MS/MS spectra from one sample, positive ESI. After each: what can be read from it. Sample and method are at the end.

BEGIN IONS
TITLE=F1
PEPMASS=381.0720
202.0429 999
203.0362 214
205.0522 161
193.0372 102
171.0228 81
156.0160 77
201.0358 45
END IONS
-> Likely inorganic or metal-containing ion. This scan alone may not settle the call. Eluted at 18 s.

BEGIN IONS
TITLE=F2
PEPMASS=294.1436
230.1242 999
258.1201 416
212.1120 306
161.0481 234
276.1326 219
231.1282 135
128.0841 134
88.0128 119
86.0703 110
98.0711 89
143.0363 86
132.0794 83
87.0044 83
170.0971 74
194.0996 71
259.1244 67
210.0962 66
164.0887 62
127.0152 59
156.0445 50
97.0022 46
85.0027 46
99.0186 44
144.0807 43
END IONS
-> Mass differences fit H2O to 276.1326. Low-mass fragments fit 98.0711 C4H8N3+. No formula scored well. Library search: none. Eluted at 24 s.

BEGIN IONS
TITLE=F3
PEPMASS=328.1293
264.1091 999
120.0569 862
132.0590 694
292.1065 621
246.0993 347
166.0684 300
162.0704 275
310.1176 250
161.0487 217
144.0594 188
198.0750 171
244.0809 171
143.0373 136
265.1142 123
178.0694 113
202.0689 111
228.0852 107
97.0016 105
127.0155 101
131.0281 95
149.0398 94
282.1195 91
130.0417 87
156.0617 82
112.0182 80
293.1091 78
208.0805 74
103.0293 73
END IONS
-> Mass differences fit H2O to 310.1176, 2 H2O to 292.1065. No formula scored well. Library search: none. Eluted at 34 s.

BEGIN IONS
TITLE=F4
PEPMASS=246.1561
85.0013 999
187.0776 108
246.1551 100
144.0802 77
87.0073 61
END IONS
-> No formula scored well. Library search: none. Eluted at 115 s.

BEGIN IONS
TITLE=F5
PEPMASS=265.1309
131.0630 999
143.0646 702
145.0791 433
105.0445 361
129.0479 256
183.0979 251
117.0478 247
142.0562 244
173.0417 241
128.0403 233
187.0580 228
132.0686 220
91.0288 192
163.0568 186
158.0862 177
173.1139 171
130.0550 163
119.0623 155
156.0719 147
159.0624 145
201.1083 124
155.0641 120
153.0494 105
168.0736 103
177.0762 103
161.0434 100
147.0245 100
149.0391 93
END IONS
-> Best ion formula, uncertain: C12H17N4O3+. Some main peaks are unassigned, so the spectrum may be mixed. Eluted at 137 s.

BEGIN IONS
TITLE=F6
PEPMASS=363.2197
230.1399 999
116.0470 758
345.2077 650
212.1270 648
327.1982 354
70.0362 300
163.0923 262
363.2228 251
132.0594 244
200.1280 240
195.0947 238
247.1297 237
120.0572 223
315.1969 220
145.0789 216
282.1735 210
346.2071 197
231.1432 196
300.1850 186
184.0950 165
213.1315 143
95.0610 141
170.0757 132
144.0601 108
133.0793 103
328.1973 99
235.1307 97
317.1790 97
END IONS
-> Mass differences fit H2O to 345.2077, 2 H2O to 327.1982. Low-mass fragments fit 95.0610 C5H7N2+. No formula scored well. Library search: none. Eluted at 159 s.

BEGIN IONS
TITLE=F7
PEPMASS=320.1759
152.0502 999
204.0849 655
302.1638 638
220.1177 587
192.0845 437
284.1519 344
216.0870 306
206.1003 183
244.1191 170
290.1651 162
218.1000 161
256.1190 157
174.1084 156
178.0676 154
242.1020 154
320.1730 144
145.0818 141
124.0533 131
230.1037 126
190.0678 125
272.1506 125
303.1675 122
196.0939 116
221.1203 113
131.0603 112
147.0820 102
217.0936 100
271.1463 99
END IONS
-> Mass differences fit H2O to 302.1638, CH2O to 290.1651. Low-mass fragments fit 152.0502 C11H6N+, 131.0603 C8H7N2+. No formula scored well. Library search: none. Eluted at 195 s.

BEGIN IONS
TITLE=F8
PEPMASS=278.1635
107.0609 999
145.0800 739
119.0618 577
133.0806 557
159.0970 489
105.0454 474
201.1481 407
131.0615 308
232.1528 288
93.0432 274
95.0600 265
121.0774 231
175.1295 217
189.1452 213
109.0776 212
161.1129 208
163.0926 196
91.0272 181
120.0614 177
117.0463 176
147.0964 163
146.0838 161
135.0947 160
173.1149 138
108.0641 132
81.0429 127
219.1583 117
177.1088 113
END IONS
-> Low-mass fragments fit 95.0600 C5H7N2+. No formula scored well. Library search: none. Eluted at 200 s.

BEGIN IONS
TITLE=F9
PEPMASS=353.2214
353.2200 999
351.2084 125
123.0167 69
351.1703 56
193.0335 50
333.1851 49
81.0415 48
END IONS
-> Best ion formula, uncertain: C20H30N2NaO2+. This scan alone may not settle the call. Eluted at 231 s.

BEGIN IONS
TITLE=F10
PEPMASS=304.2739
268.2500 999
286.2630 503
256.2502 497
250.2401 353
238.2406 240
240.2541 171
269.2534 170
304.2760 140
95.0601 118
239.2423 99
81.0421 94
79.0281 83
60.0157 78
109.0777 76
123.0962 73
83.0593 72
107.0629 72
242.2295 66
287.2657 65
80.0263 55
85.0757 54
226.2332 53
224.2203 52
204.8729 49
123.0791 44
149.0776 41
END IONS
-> Mass differences fit H2O to 286.2630. Low-mass fragments fit 95.0601 C5H7N2+, 85.0757 C4H9N2+. No formula scored well. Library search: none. Eluted at 267 s.

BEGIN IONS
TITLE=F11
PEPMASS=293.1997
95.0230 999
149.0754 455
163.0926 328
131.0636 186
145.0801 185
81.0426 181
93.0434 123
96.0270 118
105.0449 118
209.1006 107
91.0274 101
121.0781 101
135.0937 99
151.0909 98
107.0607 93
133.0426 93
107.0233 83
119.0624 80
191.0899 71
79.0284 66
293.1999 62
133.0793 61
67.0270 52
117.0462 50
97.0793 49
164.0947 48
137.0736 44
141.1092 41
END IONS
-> Low-mass fragments fit 107.0607 C6H7N2+, 105.0449 C6H5N2+, 79.0284 C4H3N2+. No formula scored well. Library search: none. Eluted at 270 s.

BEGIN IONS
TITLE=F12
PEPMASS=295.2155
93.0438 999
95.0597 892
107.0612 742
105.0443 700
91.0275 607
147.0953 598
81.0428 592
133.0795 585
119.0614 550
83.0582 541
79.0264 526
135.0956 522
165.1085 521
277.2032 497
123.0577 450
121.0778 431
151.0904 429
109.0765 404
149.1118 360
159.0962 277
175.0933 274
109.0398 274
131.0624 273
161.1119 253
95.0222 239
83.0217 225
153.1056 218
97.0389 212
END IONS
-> Mass differences fit H2O to 277.2032. Low-mass fragments fit 109.0765 C6H9N2+, 105.0443 C6H5N2+, 95.0597 C5H7N2+. No formula scored well. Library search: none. Eluted at 277 s.

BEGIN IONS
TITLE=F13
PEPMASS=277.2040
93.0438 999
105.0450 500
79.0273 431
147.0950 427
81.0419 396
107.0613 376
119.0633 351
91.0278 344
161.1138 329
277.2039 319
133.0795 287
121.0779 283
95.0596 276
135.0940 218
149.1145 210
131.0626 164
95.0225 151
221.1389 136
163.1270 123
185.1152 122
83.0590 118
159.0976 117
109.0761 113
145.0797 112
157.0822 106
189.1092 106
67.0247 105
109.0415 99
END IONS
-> Low-mass fragments fit 109.0761 C6H9N2+, 105.0450 C6H5N2+. No formula scored well. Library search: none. Eluted at 277 s.

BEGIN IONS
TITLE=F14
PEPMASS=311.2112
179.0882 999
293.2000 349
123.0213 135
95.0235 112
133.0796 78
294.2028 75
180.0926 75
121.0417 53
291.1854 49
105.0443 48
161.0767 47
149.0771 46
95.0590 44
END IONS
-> Mass differences fit H2O to 293.2000. Low-mass fragments fit 95.0235 C4H3N2O+. No formula scored well. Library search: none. Eluted at 293 s.

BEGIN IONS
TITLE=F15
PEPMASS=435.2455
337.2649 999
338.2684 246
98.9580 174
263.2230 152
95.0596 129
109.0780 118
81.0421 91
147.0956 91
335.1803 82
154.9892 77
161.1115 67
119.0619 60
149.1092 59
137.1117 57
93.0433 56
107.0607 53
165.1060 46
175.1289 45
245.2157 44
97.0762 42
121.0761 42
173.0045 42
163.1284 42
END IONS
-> Low-mass fragments fit 107.0607 C6H7N2+, 95.0596 C5H7N2+. No formula scored well. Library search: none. Eluted at 301 s.

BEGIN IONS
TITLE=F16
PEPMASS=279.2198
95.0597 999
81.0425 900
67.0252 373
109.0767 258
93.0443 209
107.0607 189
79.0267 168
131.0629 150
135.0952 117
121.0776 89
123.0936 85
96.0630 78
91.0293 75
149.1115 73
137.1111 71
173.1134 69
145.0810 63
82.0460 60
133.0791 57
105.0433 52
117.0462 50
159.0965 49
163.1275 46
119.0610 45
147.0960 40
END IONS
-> Low-mass fragments fit 109.0767 C6H9N2+, 107.0607 C6H7N2+, 91.0293 C5H3N2+. No formula scored well. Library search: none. Eluted at 302 s.

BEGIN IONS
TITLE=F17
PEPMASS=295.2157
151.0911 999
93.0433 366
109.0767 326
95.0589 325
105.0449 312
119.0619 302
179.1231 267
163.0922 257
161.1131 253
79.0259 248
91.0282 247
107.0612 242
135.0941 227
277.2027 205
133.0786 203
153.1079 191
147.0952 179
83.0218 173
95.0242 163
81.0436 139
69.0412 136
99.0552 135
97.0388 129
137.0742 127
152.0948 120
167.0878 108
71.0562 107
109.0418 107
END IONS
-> Low-mass fragments fit 109.0767 C6H9N2+, 105.0449 C6H5N2+, 95.0242 C4H3N2O+, 91.0282 C5H3N2+. No formula scored well. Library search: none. Eluted at 310 s.

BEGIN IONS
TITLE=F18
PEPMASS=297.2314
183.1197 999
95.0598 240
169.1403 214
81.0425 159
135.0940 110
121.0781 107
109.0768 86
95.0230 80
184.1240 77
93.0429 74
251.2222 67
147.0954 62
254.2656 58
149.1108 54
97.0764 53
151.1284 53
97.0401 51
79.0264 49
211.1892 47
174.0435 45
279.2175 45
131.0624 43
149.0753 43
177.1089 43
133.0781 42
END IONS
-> Low-mass fragments fit 109.0768 C6H9N2+, 97.0764 C5H9N2+, 97.0401 C4H5N2O+, 95.0598 C5H7N2+. No formula scored well. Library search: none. Eluted at 322 s.

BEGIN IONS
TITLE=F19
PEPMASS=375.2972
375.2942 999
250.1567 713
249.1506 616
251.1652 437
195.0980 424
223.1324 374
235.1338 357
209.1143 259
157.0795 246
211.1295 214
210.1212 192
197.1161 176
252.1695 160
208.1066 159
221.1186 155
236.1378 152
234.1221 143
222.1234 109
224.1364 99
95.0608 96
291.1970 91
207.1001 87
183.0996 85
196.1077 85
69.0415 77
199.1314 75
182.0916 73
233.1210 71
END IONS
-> Low-mass fragments fit 95.0608 C5H7N2+. No formula scored well. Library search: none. Eluted at 325 s.

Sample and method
Organism: Ramaria rubripermanens
MS platform: impact HD
Extract: methanol
Setting: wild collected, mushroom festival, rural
Material: mushroom fruiting body tissue
Title: Mount Pisgah Mushrooms 2019 Samples
